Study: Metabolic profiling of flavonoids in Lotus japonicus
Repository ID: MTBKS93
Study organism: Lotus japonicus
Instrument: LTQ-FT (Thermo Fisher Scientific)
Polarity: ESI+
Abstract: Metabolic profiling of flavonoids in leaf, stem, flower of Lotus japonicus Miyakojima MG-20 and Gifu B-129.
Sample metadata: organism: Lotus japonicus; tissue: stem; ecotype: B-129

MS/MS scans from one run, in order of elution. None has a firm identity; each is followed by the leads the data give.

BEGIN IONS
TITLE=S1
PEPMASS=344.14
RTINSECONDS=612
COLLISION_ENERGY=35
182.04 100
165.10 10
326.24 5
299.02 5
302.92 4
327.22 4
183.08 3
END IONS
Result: Best ion formula, uncertain: C15H22NO8+. This spectrum alone may not be enough to confirm it.

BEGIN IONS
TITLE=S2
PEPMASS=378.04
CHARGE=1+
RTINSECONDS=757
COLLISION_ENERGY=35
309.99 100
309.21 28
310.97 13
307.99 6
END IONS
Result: Composition C15H17Cl3N3O2+; not identified further. The selected precursor is its M+2 isotope peak.

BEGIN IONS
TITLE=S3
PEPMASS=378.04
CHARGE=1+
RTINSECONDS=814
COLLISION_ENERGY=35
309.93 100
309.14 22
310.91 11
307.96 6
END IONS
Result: Composition C15H17Cl3N3O2+; not identified further. The selected precursor is its M+2 isotope peak.

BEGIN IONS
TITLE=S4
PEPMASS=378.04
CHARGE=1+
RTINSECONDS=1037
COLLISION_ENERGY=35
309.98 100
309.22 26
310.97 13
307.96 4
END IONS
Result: Likely Prochloraz, CCCN(CCOc1c(Cl)cc(Cl)cc1Cl)C(=O)n1ccnc1 (C15H16Cl3N3O2, [M+H]+). The selected precursor is its M+2 isotope peak.

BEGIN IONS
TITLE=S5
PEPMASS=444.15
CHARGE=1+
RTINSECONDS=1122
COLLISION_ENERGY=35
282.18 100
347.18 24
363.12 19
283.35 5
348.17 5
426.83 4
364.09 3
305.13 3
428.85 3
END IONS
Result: Best ion formula, uncertain: C19H26NO11+. This spectrum alone may not be enough to confirm it.

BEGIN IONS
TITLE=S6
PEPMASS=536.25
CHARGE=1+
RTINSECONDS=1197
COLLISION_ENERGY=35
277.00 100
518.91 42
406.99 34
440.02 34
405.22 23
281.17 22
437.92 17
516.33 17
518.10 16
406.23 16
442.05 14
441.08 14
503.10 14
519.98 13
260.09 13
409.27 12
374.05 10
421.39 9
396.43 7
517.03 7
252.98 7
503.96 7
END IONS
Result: Best ion formula, uncertain: C27H38NO10+. This spectrum alone may not be enough to confirm it.

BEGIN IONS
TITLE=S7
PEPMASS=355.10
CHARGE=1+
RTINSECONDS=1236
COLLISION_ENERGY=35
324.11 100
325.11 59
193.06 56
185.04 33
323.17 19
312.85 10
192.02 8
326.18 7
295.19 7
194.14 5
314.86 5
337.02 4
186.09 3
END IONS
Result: Best ion formula, uncertain: C14H20NaO9+. This spectrum alone may not be enough to confirm it.

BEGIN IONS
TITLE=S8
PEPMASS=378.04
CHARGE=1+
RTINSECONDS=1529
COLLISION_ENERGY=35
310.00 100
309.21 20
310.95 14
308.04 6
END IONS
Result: Best ion formula, uncertain: C15H17Cl3N3O2+. The selected precursor is its M+2 isotope peak.

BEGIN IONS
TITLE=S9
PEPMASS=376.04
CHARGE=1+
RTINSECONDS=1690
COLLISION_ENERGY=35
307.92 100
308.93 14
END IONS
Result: Best ion formula, uncertain: C15H17Cl3N3O2+. A better scan would help confirm this.

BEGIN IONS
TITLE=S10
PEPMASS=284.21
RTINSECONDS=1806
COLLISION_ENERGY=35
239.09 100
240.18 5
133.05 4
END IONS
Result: Best ion formula, uncertain: C12H30NO6+. This spectrum alone may not be enough to confirm it.

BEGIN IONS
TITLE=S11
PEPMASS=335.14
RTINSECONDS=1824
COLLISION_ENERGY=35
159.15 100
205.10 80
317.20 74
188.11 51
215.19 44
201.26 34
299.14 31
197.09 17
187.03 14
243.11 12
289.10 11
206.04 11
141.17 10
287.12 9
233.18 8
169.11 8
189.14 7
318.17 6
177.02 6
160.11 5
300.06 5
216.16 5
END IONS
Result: Best ion formula, uncertain: C14H23O9+. This spectrum alone may not be enough to confirm it.

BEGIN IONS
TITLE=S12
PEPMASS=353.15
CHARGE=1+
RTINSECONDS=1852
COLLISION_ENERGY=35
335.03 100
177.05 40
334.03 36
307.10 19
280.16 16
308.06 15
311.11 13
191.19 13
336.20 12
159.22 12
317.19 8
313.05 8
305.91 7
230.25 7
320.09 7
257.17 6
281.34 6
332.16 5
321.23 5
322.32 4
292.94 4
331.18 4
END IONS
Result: Best ion formula, uncertain: C25H22P+. This spectrum alone may not be enough to confirm it.

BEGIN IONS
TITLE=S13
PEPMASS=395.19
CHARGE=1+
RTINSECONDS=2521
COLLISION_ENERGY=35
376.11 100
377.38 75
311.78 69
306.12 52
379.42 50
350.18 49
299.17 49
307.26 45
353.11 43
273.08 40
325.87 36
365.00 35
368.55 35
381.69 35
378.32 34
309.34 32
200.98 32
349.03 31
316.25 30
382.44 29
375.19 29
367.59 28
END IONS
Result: Best ion formula, uncertain: C18H27N4O6+. This spectrum alone may not be enough to confirm it.

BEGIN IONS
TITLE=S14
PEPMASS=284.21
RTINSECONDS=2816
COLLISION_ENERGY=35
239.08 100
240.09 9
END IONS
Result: Best ion formula, uncertain: C12H30NO6+. This spectrum alone may not be enough to confirm it.

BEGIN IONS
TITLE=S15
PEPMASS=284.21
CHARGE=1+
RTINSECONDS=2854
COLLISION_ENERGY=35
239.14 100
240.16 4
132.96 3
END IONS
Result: Best ion formula, uncertain: C12H30NO6+. This spectrum alone may not be enough to confirm it.
